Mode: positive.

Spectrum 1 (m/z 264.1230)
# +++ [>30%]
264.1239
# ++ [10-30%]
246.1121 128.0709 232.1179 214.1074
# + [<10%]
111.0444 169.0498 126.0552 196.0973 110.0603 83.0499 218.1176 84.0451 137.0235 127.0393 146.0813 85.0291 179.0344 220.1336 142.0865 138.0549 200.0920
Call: Ion formula C14H18NO4+; adduct and structure open. (p = 0.99). Retention time: 1.5 min.
Peak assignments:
83.0499 C5H7O+ loss of C9H11NO3
84.0451 C4H6NO+ loss of C10H12O3
85.0291 C4H5O2+ loss of C10H13NO2
110.0603 C6H8NO+ loss of C8H10O3
111.0444 C6H7O2+ loss of C8H11NO2
126.0552 C6H8NO2+ loss of C8H10O2
127.0393 C6H7O3+ loss of C8H11NO
128.0709 C6H10NO2+ loss of C8H8O2
137.0235 C7H5O3+ loss of C7H13NO
138.0549 C7H8NO2+ loss of C7H10O2
142.0865 C7H12NO2+ loss of C7H6O2
146.0813 C6H12NO3+ loss of C8H6O
169.0498 C8H9O4+ loss of C6H9N
179.0344 C9H7O4+ loss of C5H11N
196.0973 C10H14NO3+ loss of C4H4O
200.0920 C9H14NO4+ loss of C5H4
214.1074 C10H16NO4+ loss of C4H2
218.1176 C13H16NO2+ loss of CH2O2
220.1336 C13H18NO2+ loss of CO2
264.1239 precursor

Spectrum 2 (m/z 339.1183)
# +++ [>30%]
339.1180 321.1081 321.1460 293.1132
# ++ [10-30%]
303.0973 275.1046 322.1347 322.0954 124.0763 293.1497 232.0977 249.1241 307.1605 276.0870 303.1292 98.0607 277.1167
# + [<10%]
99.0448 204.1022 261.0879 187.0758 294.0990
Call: Likely formula C15H18N2O7 ([M+H]+, ion C15H19N2O7+). Retention time: 1.5 min.

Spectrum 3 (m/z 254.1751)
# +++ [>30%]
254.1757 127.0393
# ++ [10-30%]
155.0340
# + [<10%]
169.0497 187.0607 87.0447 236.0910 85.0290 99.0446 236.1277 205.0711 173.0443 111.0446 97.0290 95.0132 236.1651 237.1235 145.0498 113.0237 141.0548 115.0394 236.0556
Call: Ion formula probably C14H24NO3+. (p = 0.65). Retention time: 1.6 min.
Peak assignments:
85.0290 C4H5O2+ loss of C10H19NO
87.0447 C4H7O2+ loss of C10H17NO
95.0132 C5H3O2+ loss of C9H21NO
97.0290 C5H5O2+ loss of C9H19NO
99.0446 C5H7O2+ loss of C9H17NO
111.0446 C6H7O2+ loss of C8H17NO
113.0237 C5H5O3+ loss of C9H19N
115.0394 C5H7O3+ loss of C9H17N
127.0393 C6H7O3+ loss of C8H17N
141.0548 C7H9O3+ loss of C7H15N
236.1651 C14H22NO2+ loss of H2O
254.1757 precursor

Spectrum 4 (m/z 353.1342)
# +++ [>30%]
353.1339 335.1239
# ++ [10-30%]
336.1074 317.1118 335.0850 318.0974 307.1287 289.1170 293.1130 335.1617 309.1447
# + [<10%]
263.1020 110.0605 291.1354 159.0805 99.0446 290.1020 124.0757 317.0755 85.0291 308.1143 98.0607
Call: Ion formula probably C16H21N2O7+. Retention time: 1.6 min.

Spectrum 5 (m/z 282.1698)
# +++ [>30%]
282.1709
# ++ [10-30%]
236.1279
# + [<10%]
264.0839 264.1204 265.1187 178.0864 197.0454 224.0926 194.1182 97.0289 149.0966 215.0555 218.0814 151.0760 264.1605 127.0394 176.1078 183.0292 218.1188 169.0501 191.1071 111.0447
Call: Likely formula C15H23NO4 ([M+H]+, ion C15H24NO4+). Retention time: 1.7 min.

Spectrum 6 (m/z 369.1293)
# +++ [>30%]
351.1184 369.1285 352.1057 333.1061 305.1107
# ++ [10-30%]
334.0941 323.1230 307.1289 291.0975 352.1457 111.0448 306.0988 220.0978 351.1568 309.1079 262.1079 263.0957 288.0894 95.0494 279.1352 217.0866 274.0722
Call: Precursor loses H2O + NH3 to 334.0941. Fragments with one fitting formula: 111.0448 C6H7O2+, 95.0494 C6H7O+. No formula scored well. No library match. Retention time: 1.7 min.

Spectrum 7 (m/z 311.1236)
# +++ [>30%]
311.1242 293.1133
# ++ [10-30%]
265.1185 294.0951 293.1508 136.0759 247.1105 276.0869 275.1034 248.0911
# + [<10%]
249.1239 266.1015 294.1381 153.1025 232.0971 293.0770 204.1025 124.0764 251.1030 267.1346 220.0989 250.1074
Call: Likely formula C14H18N2O6 ([M+H]+, ion C14H19N2O6+). Retention time: 1.7 min.

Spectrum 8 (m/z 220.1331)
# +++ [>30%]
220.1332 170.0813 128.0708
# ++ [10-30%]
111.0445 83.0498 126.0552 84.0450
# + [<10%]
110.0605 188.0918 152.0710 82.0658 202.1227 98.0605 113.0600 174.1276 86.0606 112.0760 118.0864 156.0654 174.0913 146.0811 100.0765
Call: Likely formula C13H17NO2 ([M+H]+, ion C13H18NO2+). (p = 0.76). Retention time: 1.7 min.
Peak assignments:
82.0658 C5H8N+ loss of C8H10O2
83.0498 C5H7O+ loss of C8H11NO
84.0450 C4H6NO+ loss of C9H12O
86.0606 C4H8NO+ loss of C9H10O
98.0605 C5H8NO+ loss of C8H10O
100.0765 C5H10NO+ loss of C8H8O
110.0605 C6H8NO+ loss of C7H10O
111.0445 C6H7O2+ loss of C7H11N
112.0760 C6H10NO+ loss of C7H8O
113.0600 C6H9O2+ loss of C7H9N
118.0864 C5H12NO2+ loss of C8H6
126.0552 C6H8NO2+ loss of C7H10
128.0708 C6H10NO2+ loss of C7H8
152.0710 C8H10NO2+ loss of C5H8
174.0913 C11H12NO+ loss of C2H6O
174.1276 C12H16N+ loss of CH2O2
202.1227 C13H16NO+ loss of H2O
220.1332 precursor

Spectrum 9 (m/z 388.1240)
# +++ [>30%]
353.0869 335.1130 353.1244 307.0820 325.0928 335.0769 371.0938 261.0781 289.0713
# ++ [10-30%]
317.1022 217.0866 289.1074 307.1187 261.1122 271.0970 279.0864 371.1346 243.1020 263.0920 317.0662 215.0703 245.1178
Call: Likely formula C16H18O10 ([M+NH4]+, ion C16H22NO10+). Retention time: 1.7 min.

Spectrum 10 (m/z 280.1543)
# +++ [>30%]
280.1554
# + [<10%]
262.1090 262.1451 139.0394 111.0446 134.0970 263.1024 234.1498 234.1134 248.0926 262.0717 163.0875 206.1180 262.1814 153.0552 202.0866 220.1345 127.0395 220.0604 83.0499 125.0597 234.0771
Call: Ion formula C15H22NO4+; adduct and structure open. (p = 1.00). Retention time: 1.7 min.
Peak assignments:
83.0499 C5H7O+ loss of C10H15NO3
111.0446 C6H7O2+ loss of C9H15NO2
125.0597 C7H9O2+ loss of C8H13NO2
127.0395 C6H7O3+ loss of C9H15NO
134.0970 C9H12N+ loss of C6H10O4
139.0394 C7H7O3+ loss of C8H15NO
153.0552 C8H9O3+ loss of C7H13NO
202.0866 C12H12NO2+ loss of C3H10O2
206.1180 C12H16NO2+ loss of C3H6O2
220.1345 C13H18NO2+ loss of C2H4O2
234.1134 C13H16NO3+ loss of C2H6O
234.1498 C14H20NO2+ loss of CH2O2
262.1451 C15H20NO3+ loss of H2O
280.1554 precursor

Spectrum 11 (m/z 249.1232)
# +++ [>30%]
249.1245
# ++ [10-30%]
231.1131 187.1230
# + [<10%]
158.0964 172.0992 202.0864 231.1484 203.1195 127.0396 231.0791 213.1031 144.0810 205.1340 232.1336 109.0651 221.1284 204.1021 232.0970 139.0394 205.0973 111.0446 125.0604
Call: Likely formula C13H16N2O3 ([M+H]+, ion C13H17N2O3+). (p = 0.88). Retention time: 1.8 min.
Peak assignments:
109.0651 C7H9O+ loss of C6H8N2O2
111.0446 C6H7O2+ loss of C7H10N2O
125.0604 C7H9O2+ loss of C6H8N2O
127.0396 C6H7O3+ loss of C7H10N2
139.0394 C7H7O3+ loss of C6H10N2
144.0810 C10H10N+ loss of C3H7NO3
158.0964 C11H12N+ loss of C2H5NO3
187.1230 C12H15N2+ loss of CH2O3
202.0864 C12H12NO2+ loss of CH5NO
203.1195 C12H15N2O+ loss of CH2O2
204.1021 C12H14NO2+ loss of CH3NO
205.0973 C11H13N2O2+ loss of C2H4O
205.1340 C12H17N2O+ loss of CO2
213.1031 C13H13N2O+ loss of 2 H2O
221.1284 C12H17N2O2+ loss of CO
231.1131 C13H15N2O2+ loss of H2O
232.0970 C13H14NO3+ loss of NH3
249.1245 precursor

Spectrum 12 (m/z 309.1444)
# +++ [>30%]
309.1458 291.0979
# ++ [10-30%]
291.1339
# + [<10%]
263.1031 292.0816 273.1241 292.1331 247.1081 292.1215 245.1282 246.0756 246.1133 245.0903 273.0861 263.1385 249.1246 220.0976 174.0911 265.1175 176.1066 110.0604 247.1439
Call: Ion formula probably C15H21N2O5+. Another ion of the same compound would help confirm this. Retention time: 1.8 min.

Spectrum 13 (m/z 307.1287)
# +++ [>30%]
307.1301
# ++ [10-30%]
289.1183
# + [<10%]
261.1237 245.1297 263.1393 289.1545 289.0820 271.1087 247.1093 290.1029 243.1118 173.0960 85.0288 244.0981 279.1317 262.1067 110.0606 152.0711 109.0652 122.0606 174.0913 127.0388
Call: Ion formula C15H19N2O5+; adduct and structure open. Retention time: 1.9 min.

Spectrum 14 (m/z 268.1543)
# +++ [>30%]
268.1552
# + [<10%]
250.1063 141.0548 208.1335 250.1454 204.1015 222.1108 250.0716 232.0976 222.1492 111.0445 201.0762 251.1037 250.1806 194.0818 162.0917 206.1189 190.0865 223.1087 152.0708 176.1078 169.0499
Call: Likely formula C14H21NO4 ([M+H]+, ion C14H22NO4+). (p = 0.79). Retention time: 1.9 min.
Peak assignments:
111.0445 C6H7O2+ loss of C8H15NO2
141.0548 C7H9O3+ loss of C7H13NO
152.0708 C8H10NO2+ loss of C6H12O2
162.0917 C10H12NO+ loss of C4H10O3
169.0499 C8H9O4+ loss of C6H13N
176.1078 C11H14NO+ loss of C3H8O3
190.0865 C11H12NO2+ loss of C3H10O2
194.0818 C10H12NO3+ loss of C4H10O
206.1189 C12H16NO2+ loss of C2H6O2
208.1335 C12H18NO2+ loss of C2H4O2
222.1492 C13H20NO2+ loss of CH2O2
250.1454 C14H20NO3+ loss of H2O
268.1552 precursor

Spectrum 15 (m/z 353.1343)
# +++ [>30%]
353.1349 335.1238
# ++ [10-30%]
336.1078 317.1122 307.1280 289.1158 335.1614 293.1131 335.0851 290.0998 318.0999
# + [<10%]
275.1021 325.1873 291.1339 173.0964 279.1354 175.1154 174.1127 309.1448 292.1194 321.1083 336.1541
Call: Ion formula probably C16H21N2O7+. Retention time: 1.9 min.

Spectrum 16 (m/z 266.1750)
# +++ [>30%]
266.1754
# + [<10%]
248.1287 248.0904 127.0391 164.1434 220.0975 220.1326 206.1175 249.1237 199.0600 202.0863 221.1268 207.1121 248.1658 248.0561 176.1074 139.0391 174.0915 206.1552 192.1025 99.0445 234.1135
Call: Ion formula probably C15H24NO3+. A better scan would help confirm this. Retention time: 2.0 min.

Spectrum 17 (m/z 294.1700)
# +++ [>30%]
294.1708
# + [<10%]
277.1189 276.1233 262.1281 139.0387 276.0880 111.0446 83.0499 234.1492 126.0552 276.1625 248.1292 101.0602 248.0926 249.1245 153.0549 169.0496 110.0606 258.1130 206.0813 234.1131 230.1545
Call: Ion formula probably C16H24NO4+. A better scan would help confirm this. (p = 0.78). Retention time: 2.0 min.
Peak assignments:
83.0499 C5H7O+
101.0602 C5H9O2+ loss of C11H15NO2
110.0606 C6H8NO+ loss of C10H16O3
111.0446 C6H7O2+ loss of C10H17NO2
126.0552 C6H8NO2+ loss of C10H16O2
139.0387 C7H7O3+ loss of C9H17NO
153.0549 C8H9O3+ loss of C8H15NO
169.0496 C8H9O4+ loss of C8H15N
206.0813 C11H12NO3+ loss of C5H12O
230.1545 C15H20NO+ loss of CH2O2 + H2O
234.1131 C13H16NO3+ loss of C3H8O
234.1492 C14H20NO2+ loss of C2H4O2
248.1292 C14H18NO3+ loss of C2H6O
294.1708 precursor

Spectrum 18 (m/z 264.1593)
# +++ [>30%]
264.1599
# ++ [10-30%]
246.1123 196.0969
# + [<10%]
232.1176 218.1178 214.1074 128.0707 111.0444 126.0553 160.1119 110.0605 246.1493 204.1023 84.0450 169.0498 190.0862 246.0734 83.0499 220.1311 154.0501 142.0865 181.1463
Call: Ion formula probably C15H22NO3+. (p = 0.89). Retention time: 2.0 min.
Peak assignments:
83.0499 C5H7O+ loss of C10H15NO2
84.0450 C4H6NO+ loss of C11H16O2
110.0605 C6H8NO+ loss of C9H14O2
111.0444 C6H7O2+ loss of C9H15NO
126.0553 C6H8NO2+ loss of C9H14O
128.0707 C6H10NO2+ loss of C9H12O
142.0865 C7H12NO2+ loss of C8H10O
154.0501 C7H8NO3+ loss of C8H14
160.1119 C11H14N+ loss of C4H8O3
190.0862 C11H12NO2+ loss of C4H10O
196.0969 C10H14NO3+ loss of C5H8
204.1023 C12H14NO2+ loss of C3H8O
218.1178 C13H16NO2+ loss of C2H6O
246.1493 C15H20NO2+ loss of H2O
264.1599 precursor

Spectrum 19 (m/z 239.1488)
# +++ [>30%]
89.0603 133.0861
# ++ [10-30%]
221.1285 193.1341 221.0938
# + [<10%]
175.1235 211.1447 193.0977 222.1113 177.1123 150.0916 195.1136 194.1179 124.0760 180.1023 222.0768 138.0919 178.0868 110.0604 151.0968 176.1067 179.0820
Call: Fragments with one fitting formula: 133.0861 C6H13O3+, 89.0603 C4H9O2+. Commonly read as 133.0861 (polyethylene glycol unit), 89.0603 (polyethylene glycol unit), though other structures fit. Candidate ion formulas, none certain: C10H23O6+ 0.48. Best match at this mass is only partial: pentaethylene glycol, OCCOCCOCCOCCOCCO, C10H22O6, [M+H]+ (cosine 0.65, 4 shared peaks). Retention time: 2.0 min.

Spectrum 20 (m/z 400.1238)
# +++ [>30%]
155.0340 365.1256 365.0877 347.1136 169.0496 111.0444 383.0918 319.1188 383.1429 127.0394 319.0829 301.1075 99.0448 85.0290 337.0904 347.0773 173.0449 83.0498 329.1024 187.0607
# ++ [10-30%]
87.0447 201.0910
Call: Ion formula probably C17H22NO10+. (p = 0.76). Retention time: 2.1 min.
Peak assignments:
83.0498 C5H7O+
85.0290 C4H5O2+
87.0447 C4H7O2+
99.0448 C5H7O2+
111.0444 C6H7O2+
127.0394 C6H7O3+
155.0340 C7H7O4+
169.0496 C8H9O4+
173.0449 C7H9O5+
187.0607 C8H11O5+
201.0910 C13H13O2+ loss of C4H9NO8
319.0829 C16H15O7+ loss of CH7NO3
347.0773 C17H15O8+ loss of 2 H2O + NH3
365.0877 C17H17O9+ loss of H2O + NH3

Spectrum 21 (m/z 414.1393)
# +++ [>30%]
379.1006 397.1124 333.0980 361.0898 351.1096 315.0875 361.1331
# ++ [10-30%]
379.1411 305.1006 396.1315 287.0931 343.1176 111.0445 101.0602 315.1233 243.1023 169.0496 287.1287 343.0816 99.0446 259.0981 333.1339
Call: Ion formula C18H24NO10+; adduct and structure open. (p = 0.96). Retention time: 2.1 min.
Peak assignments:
99.0446 C5H7O2+
101.0602 C5H9O2+
111.0445 C6H7O2+
169.0496 C8H9O4+
243.1023 C15H15O3+ loss of C3H9NO7
259.0981 C15H15O4+ loss of C3H9NO6
287.0931 C16H15O5+ loss of C2H9NO5
287.1287 C17H19O4+ loss of CH5NO6
315.0875 C17H15O6+ loss of CH9NO4
333.0980 C17H17O7+ loss of CH7NO3
343.0816 C18H15O7+ loss of H9NO3
351.1096 C17H19O8+ loss of CH5NO2
396.1315 C18H22NO9+ loss of H2O

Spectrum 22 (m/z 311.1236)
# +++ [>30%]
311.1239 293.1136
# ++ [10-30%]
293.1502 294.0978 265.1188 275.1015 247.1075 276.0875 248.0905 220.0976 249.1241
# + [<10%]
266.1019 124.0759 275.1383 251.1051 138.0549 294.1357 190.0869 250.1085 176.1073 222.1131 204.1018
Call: Likely formula C14H18N2O6 ([M+H]+, ion C14H19N2O6+). (p = 0.86). Retention time: 2.1 min.
Peak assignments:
124.0759 C7H10NO+ loss of C7H9NO5
138.0549 C7H8NO2+ loss of C7H11NO4
176.1073 C11H14NO+ loss of C3H5NO5
190.0869 C11H12NO2+ loss of C3H7NO4
204.1018 C12H14NO2+ loss of C2H5NO4
220.0976 C12H14NO3+ loss of C2H5NO3
222.1131 C12H16NO3+ loss of C2H3NO3
249.1241 C13H17N2O3+ loss of CH2O3
250.1085 C13H16NO4+ loss of CH3NO2
265.1188 C13H17N2O4+ loss of CH2O2
276.0875 C14H14NO5+ loss of H2O + NH3
293.1136 C14H17N2O5+ loss of H2O
294.0978 C14H16NO6+ loss of NH3
311.1239 precursor

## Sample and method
Source given for the study: environmental samples
Instrument: Q Exactive
Preparation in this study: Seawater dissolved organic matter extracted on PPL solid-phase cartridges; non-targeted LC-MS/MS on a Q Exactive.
Extract: PPL solid-phase extraction
Material: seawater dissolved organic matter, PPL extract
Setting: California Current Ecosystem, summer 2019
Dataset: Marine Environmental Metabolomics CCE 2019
